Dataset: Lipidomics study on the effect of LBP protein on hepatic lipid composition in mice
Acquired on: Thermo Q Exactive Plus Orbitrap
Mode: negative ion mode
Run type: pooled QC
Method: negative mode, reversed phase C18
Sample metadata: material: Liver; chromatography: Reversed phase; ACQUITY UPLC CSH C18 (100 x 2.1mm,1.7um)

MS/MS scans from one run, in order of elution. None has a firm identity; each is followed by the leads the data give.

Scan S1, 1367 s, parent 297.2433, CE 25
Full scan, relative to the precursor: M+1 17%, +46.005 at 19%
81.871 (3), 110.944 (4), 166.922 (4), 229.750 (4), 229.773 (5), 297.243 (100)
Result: Likely inorganic or metal-containing ion. A better scan would help confirm this. Estimated probability 0.78.

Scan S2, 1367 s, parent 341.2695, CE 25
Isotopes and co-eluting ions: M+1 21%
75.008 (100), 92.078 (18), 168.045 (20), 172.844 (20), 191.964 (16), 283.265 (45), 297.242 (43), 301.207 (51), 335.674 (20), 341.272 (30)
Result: Best ion formula, uncertain: C20H37O4-.

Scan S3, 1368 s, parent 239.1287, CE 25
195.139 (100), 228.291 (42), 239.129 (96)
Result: Best ion formula, uncertain: C13H19O4-. A better scan would help confirm this. Estimated probability 0.80. The spectrum may be mixed.
Peak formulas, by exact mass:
239.129 C13H19O4- precursor
195.139 C12H19O2- (CO2 lost)

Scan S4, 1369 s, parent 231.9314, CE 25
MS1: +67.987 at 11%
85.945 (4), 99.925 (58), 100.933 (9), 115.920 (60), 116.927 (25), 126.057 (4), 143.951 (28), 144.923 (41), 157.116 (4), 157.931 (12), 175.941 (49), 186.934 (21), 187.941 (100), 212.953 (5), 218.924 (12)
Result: Likely inorganic or metal-containing ion. Estimated probability 0.80.

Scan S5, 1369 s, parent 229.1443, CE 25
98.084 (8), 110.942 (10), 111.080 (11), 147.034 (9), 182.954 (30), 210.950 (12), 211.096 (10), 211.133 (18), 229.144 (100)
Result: Composition C12H21O4-; not identified further. A better scan would help confirm this. The spectrum may be mixed.

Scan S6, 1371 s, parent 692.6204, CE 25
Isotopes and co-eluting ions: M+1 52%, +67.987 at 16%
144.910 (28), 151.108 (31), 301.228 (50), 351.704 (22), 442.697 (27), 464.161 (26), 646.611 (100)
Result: Best ion formula, uncertain: C43H82NO5-.

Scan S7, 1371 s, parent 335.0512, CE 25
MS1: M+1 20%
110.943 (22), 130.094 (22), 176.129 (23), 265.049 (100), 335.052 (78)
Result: Likely Bisphenol AF, Oc1ccc(C(c2ccc(O)cc2)(C(F)(F)F)C(F)(F)F)cc1 (C15H10F6O2, [M-H]-). Class: Benzene and substituted derivatives. Estimated probability 0.71.
Structure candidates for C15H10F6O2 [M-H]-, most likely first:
Bisphenol AF, Oc1ccc(C(c2ccc(O)cc2)(C(F)(F)F)C(F)(F)F)cc1 71%
Oc1ccccc1C(c1ccccc1O)(C(F)(F)F)C(F)(F)F 5%
not listed 24%
Peak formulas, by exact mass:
335.052 C15H9F6O2- precursor
265.049 C14H8F3O2- (*C(c1ccc(O)cc1)(c1ccc(O)cc1)C(F)(F)F)

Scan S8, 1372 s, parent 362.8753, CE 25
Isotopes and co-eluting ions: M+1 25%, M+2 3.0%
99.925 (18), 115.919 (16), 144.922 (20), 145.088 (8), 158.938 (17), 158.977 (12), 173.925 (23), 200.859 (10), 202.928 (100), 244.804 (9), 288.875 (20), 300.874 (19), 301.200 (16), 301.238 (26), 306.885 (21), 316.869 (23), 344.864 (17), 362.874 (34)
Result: Likely inorganic or metal-containing ion. Estimated probability 0.80.

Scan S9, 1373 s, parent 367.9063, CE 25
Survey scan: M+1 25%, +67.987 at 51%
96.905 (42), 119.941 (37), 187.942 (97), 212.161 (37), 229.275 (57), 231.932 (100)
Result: Likely inorganic or metal-containing ion. Estimated probability 0.65.

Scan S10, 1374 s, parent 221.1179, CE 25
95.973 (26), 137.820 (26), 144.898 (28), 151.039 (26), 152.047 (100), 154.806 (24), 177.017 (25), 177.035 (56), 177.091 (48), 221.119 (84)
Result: Best ion formula, uncertain: C13H17O3-. A better scan would help confirm this. The spectrum may be mixed.

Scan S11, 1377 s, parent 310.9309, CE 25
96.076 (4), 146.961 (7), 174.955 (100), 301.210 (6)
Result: Likely inorganic or metal-containing ion. Estimated probability 0.65. The spectrum may be mixed.

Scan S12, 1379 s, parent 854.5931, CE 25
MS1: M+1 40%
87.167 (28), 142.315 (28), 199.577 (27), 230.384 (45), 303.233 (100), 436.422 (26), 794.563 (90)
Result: Best ion formula, uncertain: C47H85NO10P-.

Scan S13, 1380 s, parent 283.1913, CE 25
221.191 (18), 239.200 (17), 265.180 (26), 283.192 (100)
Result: Likely formula C16H28O4 ([M-H]-, ion C16H27O4-). Class: Fatty Acyls. Estimated probability 0.99. The spectrum may be mixed.
Peak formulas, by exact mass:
283.192 C16H27O4- precursor
265.180 C16H25O3- (H2O lost)
221.191 C15H25O- (CH2O3 lost)

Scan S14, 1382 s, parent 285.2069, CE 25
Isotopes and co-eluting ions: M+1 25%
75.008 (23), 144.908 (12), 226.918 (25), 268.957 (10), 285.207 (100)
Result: Best ion formula, uncertain: C16H29O4-.

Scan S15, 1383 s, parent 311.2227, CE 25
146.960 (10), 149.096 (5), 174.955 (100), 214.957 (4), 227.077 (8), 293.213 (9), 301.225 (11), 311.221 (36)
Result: Best ion formula, uncertain: C18H31O4-. Some main peaks are unassigned, so the spectrum may be mixed. The spectrum may be mixed.

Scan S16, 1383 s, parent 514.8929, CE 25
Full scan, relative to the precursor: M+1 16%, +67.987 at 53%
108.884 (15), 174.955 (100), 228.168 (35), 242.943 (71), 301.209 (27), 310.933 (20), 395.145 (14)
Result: Likely inorganic or metal-containing ion. Estimated probability 0.80.
